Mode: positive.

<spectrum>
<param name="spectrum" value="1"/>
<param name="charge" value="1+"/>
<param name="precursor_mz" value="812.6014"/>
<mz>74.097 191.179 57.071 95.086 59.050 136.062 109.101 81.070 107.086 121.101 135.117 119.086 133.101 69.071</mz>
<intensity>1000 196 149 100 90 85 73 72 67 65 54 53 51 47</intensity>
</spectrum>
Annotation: Small ions: 136.062 C5H6N5+, 119.086 C9H11+, 109.101 C8H13+, 107.086 C8H11+, 95.086 C7H11+, 81.070 C6H9+, 74.097 C4H12N+. Retention time: 682 s.

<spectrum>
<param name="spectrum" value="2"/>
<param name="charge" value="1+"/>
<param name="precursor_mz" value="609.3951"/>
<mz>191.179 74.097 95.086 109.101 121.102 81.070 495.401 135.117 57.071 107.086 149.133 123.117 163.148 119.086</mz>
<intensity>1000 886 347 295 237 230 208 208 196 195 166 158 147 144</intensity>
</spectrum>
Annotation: Small ions: 163.148 C12H19+, 149.133 C11H17+, 119.086 C9H11+, 109.101 C8H13+, 107.086 C8H11+, 95.086 C7H11+, 81.070 C6H9+, 74.097 C4H12N+. Ranked ion formulas (unconfirmed): C29H57N2O11+ (88% of fragment height). Retention time: 684 s.

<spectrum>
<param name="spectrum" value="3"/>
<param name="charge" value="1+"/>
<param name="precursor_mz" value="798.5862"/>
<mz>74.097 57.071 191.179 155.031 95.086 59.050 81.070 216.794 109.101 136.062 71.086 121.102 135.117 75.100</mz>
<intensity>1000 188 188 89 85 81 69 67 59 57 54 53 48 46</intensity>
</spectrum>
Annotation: Small ions: 136.062 C5H6N5+, 109.101 C8H13+, 95.086 C7H11+, 81.070 C6H9+, 74.097 C4H12N+, 71.086 C5H11+. Retention time: 685 s.

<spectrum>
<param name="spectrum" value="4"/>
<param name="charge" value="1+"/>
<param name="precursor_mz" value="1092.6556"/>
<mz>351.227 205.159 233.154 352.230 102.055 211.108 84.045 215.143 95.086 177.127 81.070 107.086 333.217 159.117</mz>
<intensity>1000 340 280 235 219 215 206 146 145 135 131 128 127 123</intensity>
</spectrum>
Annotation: Small ions: 107.086 C8H11+, 102.055 C4H8NO2+, 95.086 C7H11+, 84.045 C4H6NO+, 81.070 C6H9+. Retention time: 685 s.

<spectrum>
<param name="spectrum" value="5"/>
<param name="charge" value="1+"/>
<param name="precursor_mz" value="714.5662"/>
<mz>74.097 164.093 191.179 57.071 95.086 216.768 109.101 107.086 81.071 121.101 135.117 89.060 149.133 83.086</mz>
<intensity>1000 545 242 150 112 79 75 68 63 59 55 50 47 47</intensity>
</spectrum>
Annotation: Best ion formula, uncertain: C44H76NO6+. Estimated probability 0.60. Retention time: 687 s.

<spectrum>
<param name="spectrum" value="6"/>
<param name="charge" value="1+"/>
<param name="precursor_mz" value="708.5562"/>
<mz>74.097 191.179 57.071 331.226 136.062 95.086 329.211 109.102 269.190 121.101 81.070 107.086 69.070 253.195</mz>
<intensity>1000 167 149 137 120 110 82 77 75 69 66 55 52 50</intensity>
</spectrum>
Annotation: Small ions: 136.062 C5H6N5+, 109.102 C8H13+, 107.086 C8H11+, 95.086 C7H11+, 81.070 C6H9+, 74.097 C4H12N+. Retention time: 687 s.

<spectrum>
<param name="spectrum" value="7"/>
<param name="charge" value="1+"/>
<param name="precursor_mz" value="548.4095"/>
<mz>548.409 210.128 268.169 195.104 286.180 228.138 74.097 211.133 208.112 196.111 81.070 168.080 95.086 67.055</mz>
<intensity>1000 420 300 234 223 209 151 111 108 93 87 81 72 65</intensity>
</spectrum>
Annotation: Small ions: 95.086 C7H11+, 81.070 C6H9+, 74.097 C4H12N+, 67.055 C5H7+. Retention time: 689 s.

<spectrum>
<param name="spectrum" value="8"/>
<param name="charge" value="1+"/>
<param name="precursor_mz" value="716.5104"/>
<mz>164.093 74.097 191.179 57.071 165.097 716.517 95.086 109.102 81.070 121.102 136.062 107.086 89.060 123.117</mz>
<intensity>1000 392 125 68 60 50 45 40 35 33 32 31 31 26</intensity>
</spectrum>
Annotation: Small ions: 164.093 C7H10N5+, 74.097 C4H12N+. Retention time: 689 s.

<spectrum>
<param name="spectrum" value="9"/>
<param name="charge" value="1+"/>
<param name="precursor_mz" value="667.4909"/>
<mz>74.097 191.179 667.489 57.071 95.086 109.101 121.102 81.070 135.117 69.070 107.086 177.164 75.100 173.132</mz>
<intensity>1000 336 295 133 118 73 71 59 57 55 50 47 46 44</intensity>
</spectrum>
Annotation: Small ions: 109.101 C8H13+, 107.086 C8H11+, 95.086 C7H11+, 81.070 C6H9+, 74.097 C4H12N+, 69.070 C5H9+. Retention time: 691 s.

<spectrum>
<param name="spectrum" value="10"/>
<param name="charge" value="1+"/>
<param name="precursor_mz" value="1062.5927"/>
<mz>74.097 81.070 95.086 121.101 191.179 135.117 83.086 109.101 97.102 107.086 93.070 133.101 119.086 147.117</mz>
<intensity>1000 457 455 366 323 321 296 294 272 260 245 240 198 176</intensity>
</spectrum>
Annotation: Small ions: 109.101 C8H13+, 107.086 C8H11+, 97.102 C7H13+, 95.086 C7H11+, 93.070 C7H9+, 83.086 C6H11+, 81.070 C6H9+, 74.097 C4H12N+. Retention time: 692 s.

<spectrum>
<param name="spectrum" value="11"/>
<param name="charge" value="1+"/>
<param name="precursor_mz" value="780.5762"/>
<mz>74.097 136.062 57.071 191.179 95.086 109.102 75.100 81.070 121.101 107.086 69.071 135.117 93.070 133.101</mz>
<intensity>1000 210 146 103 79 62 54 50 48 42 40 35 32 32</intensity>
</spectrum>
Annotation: Small ions: 136.062 C5H6N5+, 109.102 C8H13+, 95.086 C7H11+, 74.097 C4H12N+. Retention time: 692 s.

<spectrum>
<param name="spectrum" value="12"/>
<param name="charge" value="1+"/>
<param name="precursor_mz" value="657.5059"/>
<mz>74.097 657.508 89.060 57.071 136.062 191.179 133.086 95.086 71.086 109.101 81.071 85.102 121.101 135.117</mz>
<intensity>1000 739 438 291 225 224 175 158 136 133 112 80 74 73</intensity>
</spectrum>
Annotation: Small ions: 136.062 C5H6N5+, 109.101 C8H13+, 95.086 C7H11+, 89.060 C4H9O2+, 85.102 C6H13+, 74.097 C4H12N+. Retention time: 693 s.

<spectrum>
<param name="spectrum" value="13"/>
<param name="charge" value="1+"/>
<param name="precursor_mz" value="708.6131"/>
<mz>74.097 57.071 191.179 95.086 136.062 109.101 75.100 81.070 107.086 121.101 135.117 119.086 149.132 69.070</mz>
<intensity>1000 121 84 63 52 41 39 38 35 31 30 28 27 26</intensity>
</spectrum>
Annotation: Ranked ion formulas (unconfirmed): C43H82NO6+ (73% of fragment height). If C43H82NO6+: peaks explained: 191.179 C14H23+, 57.071 C4H9+. Retention time: 693 s.

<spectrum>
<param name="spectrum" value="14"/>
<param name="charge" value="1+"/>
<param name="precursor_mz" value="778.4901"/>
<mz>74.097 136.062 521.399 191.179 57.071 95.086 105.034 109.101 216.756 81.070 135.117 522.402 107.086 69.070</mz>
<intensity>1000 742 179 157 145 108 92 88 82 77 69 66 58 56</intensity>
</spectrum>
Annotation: Small ions: 136.062 C5H6N5+, 109.101 C8H13+, 107.086 C8H11+, 95.086 C7H11+, 81.070 C6H9+, 74.097 C4H12N+, 69.070 C5H9+. Retention time: 694 s.

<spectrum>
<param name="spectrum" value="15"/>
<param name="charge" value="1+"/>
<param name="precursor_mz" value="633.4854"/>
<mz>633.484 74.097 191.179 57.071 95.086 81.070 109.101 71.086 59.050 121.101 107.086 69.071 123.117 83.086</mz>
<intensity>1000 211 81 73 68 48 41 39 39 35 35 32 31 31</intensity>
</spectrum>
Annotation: Likely formula C40H66O4 ([M+Na]+, ion C40H66NaO4+). Another ion of the same compound would help confirm this. Estimated probability 0.87. Retention time: 694 s.

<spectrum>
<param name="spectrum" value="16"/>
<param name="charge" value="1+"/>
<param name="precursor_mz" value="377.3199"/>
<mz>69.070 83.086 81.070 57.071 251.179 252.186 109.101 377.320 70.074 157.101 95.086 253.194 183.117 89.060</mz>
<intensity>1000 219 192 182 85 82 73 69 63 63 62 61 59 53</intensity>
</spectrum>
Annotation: Peaks explained: 83.086 C6H11+, 81.070 C6H9+, 69.070 C5H9+. Likely formula C28H44O2 ([M+H-2H2O]+, ion C28H41+). Estimated probability 0.83. Retention time: 695 s.
Ranked candidates for C28H44O2 [M+H-2H2O]+: 0.10 5,6-Epoxyergosterol, CC(C)C(C)C=CC(C)C1CCC2C3=CC4OC45CC(O)CCC5(C)C3CCC21C | 0.04 CC(C)C(C)C=CC(C)C1CCC2C3=CCC4(O)CC(O)CCC4(C)C3=CCC21C (in silico) | 0.04 CC(C)C(C)C=CC(C)C1CCC2C3=CC(O)C4=CC(O)CCC4(C)C3CCC21C (in silico) | 0.82 not listed

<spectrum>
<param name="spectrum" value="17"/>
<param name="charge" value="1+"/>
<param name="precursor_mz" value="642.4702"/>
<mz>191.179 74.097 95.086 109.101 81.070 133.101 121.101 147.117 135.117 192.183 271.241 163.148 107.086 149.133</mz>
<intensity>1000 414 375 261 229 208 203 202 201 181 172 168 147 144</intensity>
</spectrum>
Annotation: Small ions: 163.148 C12H19+, 149.133 C11H17+, 109.101 C8H13+, 107.086 C8H11+, 95.086 C7H11+, 81.070 C6H9+, 74.097 C4H12N+. Ranked ion formulas (unconfirmed): C32H69NO9P+ (83% of fragment height). Retention time: 695 s.

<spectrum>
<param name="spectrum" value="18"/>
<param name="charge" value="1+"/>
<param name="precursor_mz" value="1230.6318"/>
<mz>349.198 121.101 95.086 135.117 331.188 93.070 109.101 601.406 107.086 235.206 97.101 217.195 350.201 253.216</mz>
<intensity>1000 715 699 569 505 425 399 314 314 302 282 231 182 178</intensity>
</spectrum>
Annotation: Small ions: 109.101 C8H13+, 107.086 C8H11+, 97.101 C7H13+, 95.086 C7H11+, 93.070 C7H9+. Retention time: 696 s.

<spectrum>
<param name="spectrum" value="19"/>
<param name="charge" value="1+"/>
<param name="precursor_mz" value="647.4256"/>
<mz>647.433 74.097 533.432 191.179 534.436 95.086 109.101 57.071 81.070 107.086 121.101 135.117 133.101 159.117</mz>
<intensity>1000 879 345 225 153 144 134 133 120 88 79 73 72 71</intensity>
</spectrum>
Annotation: Small ions: 109.101 C8H13+, 107.086 C8H11+, 95.086 C7H11+, 81.070 C6H9+, 74.097 C4H12N+. Ranked ion formulas (unconfirmed): C36H59N2O8+ (82% of fragment height). Retention time: 696 s.

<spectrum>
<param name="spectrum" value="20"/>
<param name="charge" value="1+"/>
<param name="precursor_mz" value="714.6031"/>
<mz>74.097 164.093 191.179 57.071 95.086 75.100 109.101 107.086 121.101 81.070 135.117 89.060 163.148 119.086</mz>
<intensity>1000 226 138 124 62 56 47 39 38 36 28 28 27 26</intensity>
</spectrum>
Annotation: Ranked ion formulas (unconfirmed): C45H80NO5+ (79% of fragment height). If C45H80NO5+: peaks explained: 191.179 C14H23+, 109.101 C8H13+, 95.086 C7H11+, 57.071 C4H9+. Retention time: 699 s.

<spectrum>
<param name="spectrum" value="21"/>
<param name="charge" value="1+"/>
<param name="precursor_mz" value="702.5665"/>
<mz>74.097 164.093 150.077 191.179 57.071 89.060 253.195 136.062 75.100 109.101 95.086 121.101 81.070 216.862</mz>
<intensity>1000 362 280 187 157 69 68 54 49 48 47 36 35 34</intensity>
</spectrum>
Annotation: Assigned ions: 191.179 C14H23+, 150.077 C5H12NO4+, 57.071 C4H9+. Best ion formula, uncertain: C43H76NO6+. Estimated probability 0.65. Retention time: 700 s.

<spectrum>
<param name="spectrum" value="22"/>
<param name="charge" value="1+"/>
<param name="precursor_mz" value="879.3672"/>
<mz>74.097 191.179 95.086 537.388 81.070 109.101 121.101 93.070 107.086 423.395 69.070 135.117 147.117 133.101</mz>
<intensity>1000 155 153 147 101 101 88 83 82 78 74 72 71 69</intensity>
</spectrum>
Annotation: Small ions: 109.101 C8H13+, 107.086 C8H11+, 95.086 C7H11+, 93.070 C7H9+, 81.070 C6H9+, 74.097 C4H12N+, 69.070 C5H9+. Retention time: 700 s.

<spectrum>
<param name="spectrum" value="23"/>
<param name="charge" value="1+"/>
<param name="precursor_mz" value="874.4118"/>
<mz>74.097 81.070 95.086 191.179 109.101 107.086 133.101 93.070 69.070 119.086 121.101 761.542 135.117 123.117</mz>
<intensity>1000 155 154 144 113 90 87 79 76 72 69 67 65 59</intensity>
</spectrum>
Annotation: Small ions: 119.086 C9H11+, 109.101 C8H13+, 107.086 C8H11+, 95.086 C7H11+, 93.070 C7H9+, 81.070 C6H9+, 74.097 C4H12N+. Retention time: 701 s.

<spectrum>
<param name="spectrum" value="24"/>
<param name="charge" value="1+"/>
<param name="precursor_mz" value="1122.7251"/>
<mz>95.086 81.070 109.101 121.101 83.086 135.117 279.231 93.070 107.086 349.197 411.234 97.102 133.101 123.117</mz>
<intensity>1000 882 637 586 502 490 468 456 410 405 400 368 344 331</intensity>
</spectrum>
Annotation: Small ions: 109.101 C8H13+, 107.086 C8H11+, 97.102 C7H13+, 95.086 C7H11+, 93.070 C7H9+, 83.086 C6H11+, 81.070 C6H9+. Retention time: 701 s.

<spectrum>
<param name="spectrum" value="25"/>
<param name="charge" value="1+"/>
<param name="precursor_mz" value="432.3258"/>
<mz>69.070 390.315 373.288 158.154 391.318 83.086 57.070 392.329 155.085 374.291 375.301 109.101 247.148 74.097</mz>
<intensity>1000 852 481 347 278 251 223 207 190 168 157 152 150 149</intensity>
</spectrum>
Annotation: Small ions: 158.154 C9H20NO+, 109.101 C8H13+, 83.086 C6H11+, 74.097 C4H12N+, 69.070 C5H9+. Retention time: 703 s.

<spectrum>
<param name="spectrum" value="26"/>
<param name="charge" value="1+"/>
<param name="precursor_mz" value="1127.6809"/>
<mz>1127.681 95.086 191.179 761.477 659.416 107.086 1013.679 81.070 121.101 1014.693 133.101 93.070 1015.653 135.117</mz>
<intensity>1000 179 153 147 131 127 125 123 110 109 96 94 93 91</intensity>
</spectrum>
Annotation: Small ions: 107.086 C8H11+, 95.086 C7H11+, 93.070 C7H9+, 81.070 C6H9+. Retention time: 703 s.

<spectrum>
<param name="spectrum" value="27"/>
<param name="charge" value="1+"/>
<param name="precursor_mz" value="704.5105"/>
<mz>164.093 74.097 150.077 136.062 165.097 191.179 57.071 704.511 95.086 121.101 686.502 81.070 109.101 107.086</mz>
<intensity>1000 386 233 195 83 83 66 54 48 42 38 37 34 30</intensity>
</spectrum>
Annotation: Small ions: 164.093 C7H10N5+, 150.077 C6H8N5+, 136.062 C5H6N5+, 74.097 C4H12N+. Retention time: 704 s.

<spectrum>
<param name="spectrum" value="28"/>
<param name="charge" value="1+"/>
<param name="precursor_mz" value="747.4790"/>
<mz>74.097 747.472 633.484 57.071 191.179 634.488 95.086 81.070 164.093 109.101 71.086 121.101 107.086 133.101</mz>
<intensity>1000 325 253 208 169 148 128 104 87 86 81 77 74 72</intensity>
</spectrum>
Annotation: Small ions: 164.093 C7H10N5+, 109.101 C8H13+, 107.086 C8H11+, 95.086 C7H11+, 81.070 C6H9+, 74.097 C4H12N+, 71.086 C5H11+. Retention time: 706 s.

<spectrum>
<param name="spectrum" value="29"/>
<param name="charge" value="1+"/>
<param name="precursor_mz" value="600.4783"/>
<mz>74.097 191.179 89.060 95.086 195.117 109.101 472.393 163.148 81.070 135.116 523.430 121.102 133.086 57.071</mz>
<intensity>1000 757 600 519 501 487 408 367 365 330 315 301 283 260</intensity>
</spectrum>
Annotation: Small ions: 163.148 C12H19+, 109.101 C8H13+, 95.086 C7H11+, 89.060 C4H9O2+, 81.070 C6H9+, 74.097 C4H12N+. Retention time: 707 s.

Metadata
Source given for the study: environmental samples
MS platform: Q Exactive HF
Preparation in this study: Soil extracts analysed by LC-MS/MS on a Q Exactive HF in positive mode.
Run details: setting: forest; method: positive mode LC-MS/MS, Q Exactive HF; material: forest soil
Study: Tuebingen Forest Soil Meta-Metabolome
